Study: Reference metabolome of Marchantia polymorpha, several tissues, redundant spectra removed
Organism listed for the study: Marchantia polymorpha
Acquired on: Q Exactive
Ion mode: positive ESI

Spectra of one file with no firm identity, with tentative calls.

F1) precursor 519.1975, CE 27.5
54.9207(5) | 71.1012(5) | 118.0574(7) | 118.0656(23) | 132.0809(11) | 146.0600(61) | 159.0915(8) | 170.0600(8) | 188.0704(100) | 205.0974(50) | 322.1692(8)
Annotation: Low-mass fragments fit 146.0600 C9H8NO+, 132.0809 C9H10N+, 118.0656 C8H8N+.

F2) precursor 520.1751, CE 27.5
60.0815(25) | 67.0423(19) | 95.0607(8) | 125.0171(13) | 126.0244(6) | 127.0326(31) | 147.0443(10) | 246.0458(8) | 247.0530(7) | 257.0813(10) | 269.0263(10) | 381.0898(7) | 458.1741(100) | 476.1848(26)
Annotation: Formula candidates: C24H30N3O8S+, score 0.46. Low-mass fragments fit 95.0607 C5H7N2+.

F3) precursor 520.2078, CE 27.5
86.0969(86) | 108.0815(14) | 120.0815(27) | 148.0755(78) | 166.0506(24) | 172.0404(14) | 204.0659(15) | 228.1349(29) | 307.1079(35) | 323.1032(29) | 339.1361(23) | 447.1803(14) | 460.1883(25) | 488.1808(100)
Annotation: Neutral losses: C2H4O2 to 460.1883. Low-mass fragments fit 120.0815 C8H10N+, 108.0815 C7H10N+, 86.0969 C5H12N+.

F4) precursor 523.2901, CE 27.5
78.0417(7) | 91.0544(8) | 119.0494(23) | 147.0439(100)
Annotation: Best ion formula, uncertain: C28H43O9+. Estimated probability 0.81.
Peaks:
  147.0439 C9H7O2+
  119.0494 C8H7O+
  91.0544 C7H7+

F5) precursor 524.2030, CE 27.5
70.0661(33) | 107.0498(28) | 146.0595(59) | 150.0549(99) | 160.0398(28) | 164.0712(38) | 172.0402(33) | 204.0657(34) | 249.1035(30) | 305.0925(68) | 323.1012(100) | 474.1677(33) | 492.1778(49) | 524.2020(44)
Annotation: Formula candidates: C27H30N3O8+, score 0.43. Neutral losses: CH4O to 492.1778. Low-mass fragments fit 150.0549 C8H8NO2+, 107.0498 C7H7O+.

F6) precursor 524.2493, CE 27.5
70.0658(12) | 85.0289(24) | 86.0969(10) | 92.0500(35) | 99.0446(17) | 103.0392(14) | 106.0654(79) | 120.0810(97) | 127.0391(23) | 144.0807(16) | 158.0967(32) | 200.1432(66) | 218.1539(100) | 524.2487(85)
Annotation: Formula candidates: C26H38NO10+, score 0.82. Under C26H38NO10+: fragment formulas: 218.1539 C14H20NO+, 200.1432 C14H18N+, 158.0967 C11H12N+, 127.0391 C6H7O3+, 103.0392 C4H7O3+, 99.0446 C5H7O2+, 85.0289 C4H5O2+. Neutral losses: C12H20O10 to 200.1432.

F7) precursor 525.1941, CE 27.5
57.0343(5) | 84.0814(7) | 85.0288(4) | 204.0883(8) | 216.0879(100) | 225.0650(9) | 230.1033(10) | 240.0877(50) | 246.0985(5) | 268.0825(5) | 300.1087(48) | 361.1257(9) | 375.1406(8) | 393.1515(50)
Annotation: Tentatively COC(=O)NC(C(=O)OC)C(O)Cc1c(C)nc2n(C)c3c(ncn3C3OC(CO)C(O)C3O)c(=O)n12 (C21H28N6O10, [M+H]+). Estimated probability 0.57.
Peaks:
  393.1515 C15H25N2O10+
  375.1406 C15H23N2O9+
  300.1087 C13H18NO7+
  268.0825 C12H14NO6+
  204.0883 C9H10N5O+
  84.0814 C5H10N+
  57.0343 C3H5O+
Structure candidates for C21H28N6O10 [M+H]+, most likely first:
  0.57 COC(=O)NC(C(=O)OC)C(O)Cc1c(C)nc2n(C)c3c(ncn3C3OC(CO)C(O)C3O)c(=O)n12
  0.43 not listed

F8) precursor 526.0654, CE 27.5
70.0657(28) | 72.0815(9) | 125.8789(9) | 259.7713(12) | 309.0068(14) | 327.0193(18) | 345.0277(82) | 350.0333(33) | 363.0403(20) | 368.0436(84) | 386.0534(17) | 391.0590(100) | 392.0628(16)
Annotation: Neutral losses: C6H8O6 to 350.0333. Low-mass fragments fit 72.0815 C4H10N+, 70.0657 C4H8N+.

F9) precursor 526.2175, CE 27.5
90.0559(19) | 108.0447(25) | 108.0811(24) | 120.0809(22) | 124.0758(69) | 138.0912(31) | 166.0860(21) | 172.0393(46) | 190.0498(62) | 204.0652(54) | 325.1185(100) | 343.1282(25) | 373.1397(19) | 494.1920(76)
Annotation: Likely formula C27H31N3O8 ([M+H]+, ion C27H32N3O8+). Estimated probability 0.77.
Peaks:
  494.1920 C26H28N3O7+ (loss of CH4O)
  373.1397 C19H21N2O6+
  343.1282 C15H21NO8+•
  325.1185 C18H17N2O4+
  204.0652 C11H10NO3+
  190.0498 C10H8NO3+
  172.0393 C10H6NO2+
  166.0860 C9H12NO2+
  138.0912 C8H12NO+
  124.0758 C7H10NO+
  120.0809 C8H10N+
  108.0811 C7H10N+
  108.0447 C6H6NO+
  90.0559 C3H8NO2+

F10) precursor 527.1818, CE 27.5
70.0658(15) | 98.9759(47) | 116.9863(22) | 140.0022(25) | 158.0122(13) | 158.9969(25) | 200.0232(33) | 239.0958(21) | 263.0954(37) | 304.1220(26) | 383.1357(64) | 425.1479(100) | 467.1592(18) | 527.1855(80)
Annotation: Low-mass fragments fit 70.0658 C4H8N+.

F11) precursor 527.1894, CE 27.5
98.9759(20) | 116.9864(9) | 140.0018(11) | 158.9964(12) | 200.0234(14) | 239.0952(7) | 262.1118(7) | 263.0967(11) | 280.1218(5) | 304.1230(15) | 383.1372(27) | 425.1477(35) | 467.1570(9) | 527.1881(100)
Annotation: No confident match or formula.

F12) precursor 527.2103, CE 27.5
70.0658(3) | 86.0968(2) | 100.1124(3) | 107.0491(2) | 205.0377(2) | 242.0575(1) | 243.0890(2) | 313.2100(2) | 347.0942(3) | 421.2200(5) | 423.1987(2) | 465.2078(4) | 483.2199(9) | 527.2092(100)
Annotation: Low-mass fragments fit 107.0491 C7H7O+, 100.1124 C6H14N+, 86.0968 C5H12N+, 70.0658 C4H8N+.

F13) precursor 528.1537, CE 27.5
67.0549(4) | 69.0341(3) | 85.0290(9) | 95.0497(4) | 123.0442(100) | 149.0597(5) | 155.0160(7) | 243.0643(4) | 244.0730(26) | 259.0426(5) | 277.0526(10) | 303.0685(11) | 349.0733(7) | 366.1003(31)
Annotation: Low-mass fragments fit 123.0442 C7H7O2+, 85.0290 C4H5O2+.

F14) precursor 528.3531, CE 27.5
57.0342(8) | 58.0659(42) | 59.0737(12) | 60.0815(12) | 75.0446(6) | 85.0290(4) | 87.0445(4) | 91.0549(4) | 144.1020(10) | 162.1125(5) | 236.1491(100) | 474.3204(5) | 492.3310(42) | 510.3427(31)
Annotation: Likely formula C28H49NO8 ([M+H]+, ion C28H50NO8+). Estimated probability 0.80.
Peaks:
  510.3427 C28H48NO7+ (loss of H2O)
  236.1491 C10H22NO5+
  162.1125 C7H16NO3+
  144.1020 C7H14NO2+
  91.0549 C7H7+
  87.0445 C4H7O2+
  85.0290 C4H5O2+
  75.0446 C3H7O2+
  60.0815 C3H10N+
  58.0659 C3H8N+
  57.0342 C3H5O+

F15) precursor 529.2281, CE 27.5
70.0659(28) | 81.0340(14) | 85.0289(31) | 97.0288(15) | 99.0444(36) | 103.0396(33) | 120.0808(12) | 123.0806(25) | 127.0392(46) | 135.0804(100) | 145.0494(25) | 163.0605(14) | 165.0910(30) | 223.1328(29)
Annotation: Low-mass fragments fit 163.0605 C6H11O5+, 135.0804 C9H11O+, 127.0392 C6H7O3+, 123.0806 C8H11O+, 120.0808 C8H10N+, 103.0396 C4H7O3+, 99.0444 C5H7O2+, 97.0288 C5H5O2+, 85.0289 C4H5O2+, 81.0340 C5H5O+.

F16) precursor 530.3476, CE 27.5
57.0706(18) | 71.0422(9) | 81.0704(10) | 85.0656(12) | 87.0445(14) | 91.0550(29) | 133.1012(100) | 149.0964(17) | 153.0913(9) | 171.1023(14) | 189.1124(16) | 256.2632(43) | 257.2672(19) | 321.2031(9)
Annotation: Likely formula C31H44O6 ([M+NH4]+, ion C31H48NO6+). Likely class: Benzene and substituted derivatives. Estimated probability 0.84.
Peaks:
  189.1124 C9H17O4+
  171.1023 C9H15O3+
  153.0913 C9H13O2+
  149.0964 C10H13O+
  133.1012 C10H13+
  91.0550 C7H7+
  87.0445 C4H7O2+
  85.0656 C5H9O+
  81.0704 C6H9+
  57.0706 C4H9+

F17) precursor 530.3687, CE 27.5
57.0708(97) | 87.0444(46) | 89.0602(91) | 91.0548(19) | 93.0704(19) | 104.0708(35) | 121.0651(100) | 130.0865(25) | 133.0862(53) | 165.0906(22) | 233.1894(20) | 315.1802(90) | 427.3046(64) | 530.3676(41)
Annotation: Low-mass fragments fit 133.0862 C6H13O3+, 130.0865 C6H12NO2+, 121.0651 C8H9O+, 104.0708 C4H10NO2+, 93.0704 C7H9+, 91.0548 C7H7+, 89.0602 C4H9O2+, 87.0444 C4H7O2+.

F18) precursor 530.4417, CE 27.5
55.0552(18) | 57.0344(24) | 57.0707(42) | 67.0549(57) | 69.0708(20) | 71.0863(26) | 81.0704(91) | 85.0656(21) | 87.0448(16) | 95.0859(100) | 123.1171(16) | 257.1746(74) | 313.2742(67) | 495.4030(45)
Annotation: Best ion formula, uncertain: C30H60NO6+.
Peaks:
  313.2742 C19H37O3+
  257.1746 C14H25O4+
  123.1171 C9H15+
  95.0859 C7H11+
  87.0448 C4H7O2+
  85.0656 C5H9O+
  81.0704 C6H9+
  71.0863 C5H11+
  69.0708 C5H9+
  67.0549 C5H7+
  57.0707 C4H9+
  57.0344 C3H5O+
  55.0552 C4H7+

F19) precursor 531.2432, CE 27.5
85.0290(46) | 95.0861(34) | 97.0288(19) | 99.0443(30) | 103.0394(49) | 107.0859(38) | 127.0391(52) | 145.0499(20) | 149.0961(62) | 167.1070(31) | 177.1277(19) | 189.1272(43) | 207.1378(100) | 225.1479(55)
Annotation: Neutral losses: C12H20O10 to 207.1378. Low-mass fragments fit 149.0961 C10H13O+, 145.0499 C6H9O4+, 127.0391 C6H7O3+, 107.0859 C8H11+, 103.0394 C4H7O3+, 99.0443 C5H7O2+, 97.0288 C5H5O2+, 95.0861 C7H11+, 85.0290 C4H5O2+.

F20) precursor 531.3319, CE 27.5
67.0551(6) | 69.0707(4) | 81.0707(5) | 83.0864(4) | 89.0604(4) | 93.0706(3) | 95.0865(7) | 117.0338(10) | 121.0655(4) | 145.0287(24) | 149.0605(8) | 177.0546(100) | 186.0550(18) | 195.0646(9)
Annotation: Best ion formula, uncertain: C31H47O7+. Estimated probability 0.81.
Peaks:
  177.0546 C10H9O3+
  149.0605 C9H9O2+
  145.0287 C9H5O2+
  117.0338 C8H5O+
  95.0865 C7H11+
  81.0707 C6H9+
  69.0707 C5H9+
  67.0551 C5H7+
Structure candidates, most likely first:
  0.13 CCCCCC=CCC=CCCCCCCCC(=O)OCC(O)COC(=O)C=Cc1ccc(O)c(OC)c1 as [M+H]+
  0.04 COc1cc(C=CC(=O)OCCCCCCCCC=CCCCCCCCC(=O)OC(CO)CO)ccc1O as [M+H-H2O]+
  0.83 not listed

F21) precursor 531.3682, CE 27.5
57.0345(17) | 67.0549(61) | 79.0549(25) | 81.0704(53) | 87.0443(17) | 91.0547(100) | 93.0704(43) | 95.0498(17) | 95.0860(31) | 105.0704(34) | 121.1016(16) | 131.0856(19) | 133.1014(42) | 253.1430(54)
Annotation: Likely formula C32H50O6 ([M+H]+, ion C32H51O6+). Estimated probability 0.72.
Peaks:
  133.1014 C10H13+
  131.0856 C10H11+
  121.1016 C9H13+
  105.0704 C8H9+
  95.0860 C7H11+
  95.0498 C6H7O+
  93.0704 C7H9+
  91.0547 C7H7+
  87.0443 C4H7O2+
  81.0704 C6H9+
  79.0549 C6H7+
  67.0549 C5H7+
  57.0345 C3H5O+

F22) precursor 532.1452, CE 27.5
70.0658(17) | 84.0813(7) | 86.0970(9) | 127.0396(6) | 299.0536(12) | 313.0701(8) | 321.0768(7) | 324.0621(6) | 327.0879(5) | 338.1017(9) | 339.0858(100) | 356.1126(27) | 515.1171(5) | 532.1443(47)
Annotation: Best ion formula, uncertain: C25H26NO12+.

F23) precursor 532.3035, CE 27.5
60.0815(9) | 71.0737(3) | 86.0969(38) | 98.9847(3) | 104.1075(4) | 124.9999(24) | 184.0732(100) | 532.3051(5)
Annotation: A weak lead: PC 18:3, C26H46NO8P, [M+H]+. Estimated probability 0.52.
Peaks:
  532.3051 precursor
  184.0732 C5H15NO4P+
  124.9999 C2H6O4P+
  104.1075 C5H14NO+
  86.0969 C5H12N+
  60.0815 C3H10N+

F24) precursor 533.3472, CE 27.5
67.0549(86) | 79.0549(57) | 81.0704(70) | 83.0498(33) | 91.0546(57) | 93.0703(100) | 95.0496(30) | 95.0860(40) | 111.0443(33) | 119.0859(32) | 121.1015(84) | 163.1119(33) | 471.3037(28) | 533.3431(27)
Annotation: Best ion formula, uncertain: C31H49O7+. Estimated probability 0.83.
Peaks:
  533.3431 precursor
  163.1119 C11H15O+
  121.1015 C9H13+
  119.0859 C9H11+
  111.0443 C6H7O2+
  95.0860 C7H11+
  95.0496 C6H7O+
  93.0703 C7H9+
  91.0546 C7H7+
  83.0498 C5H7O+
  81.0704 C6H9+
  79.0549 C6H7+
  67.0549 C5H7+

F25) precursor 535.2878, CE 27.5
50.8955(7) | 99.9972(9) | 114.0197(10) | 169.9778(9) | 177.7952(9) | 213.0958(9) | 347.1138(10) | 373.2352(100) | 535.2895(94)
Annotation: Best ion formula, uncertain: C27H44NaO9+. Estimated probability 0.82.
Peaks:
  535.2895 precursor
  373.2352 C21H34NaO4+

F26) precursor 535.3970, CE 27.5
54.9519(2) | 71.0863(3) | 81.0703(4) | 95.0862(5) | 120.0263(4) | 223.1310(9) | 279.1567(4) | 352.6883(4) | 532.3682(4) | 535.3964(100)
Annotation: Best ion formula, uncertain: C30H56NaO6+. Estimated probability 0.74.
Peaks:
  535.3964 precursor
  279.1567 C14H24NaO4+
  223.1310 C11H20NaO3+
  95.0862 C7H11+
  81.0703 C6H9+
  71.0863 C5H11+

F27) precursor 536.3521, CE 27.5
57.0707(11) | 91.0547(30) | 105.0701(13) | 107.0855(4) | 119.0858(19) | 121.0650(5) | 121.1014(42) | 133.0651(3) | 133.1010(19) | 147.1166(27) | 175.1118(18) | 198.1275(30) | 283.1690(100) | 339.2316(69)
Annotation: Low-mass fragments fit 121.1014 C9H13+, 119.0858 C9H11+, 105.0701 C8H9+, 91.0547 C7H7+.

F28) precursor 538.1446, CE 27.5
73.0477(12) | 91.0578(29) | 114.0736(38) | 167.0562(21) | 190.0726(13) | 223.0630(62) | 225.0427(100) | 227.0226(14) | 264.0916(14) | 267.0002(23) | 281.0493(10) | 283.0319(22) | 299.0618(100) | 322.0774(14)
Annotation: Likely siloxane background ion. Estimated probability 0.95.

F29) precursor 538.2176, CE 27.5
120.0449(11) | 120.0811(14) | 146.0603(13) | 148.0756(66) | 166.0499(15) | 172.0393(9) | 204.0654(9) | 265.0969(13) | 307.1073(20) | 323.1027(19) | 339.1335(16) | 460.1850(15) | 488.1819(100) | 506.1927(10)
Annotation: Neutral losses: CH4O to 506.1927. Low-mass fragments fit 166.0499 C8H8NO3+, 148.0756 C9H10NO+, 120.0811 C8H10N+.
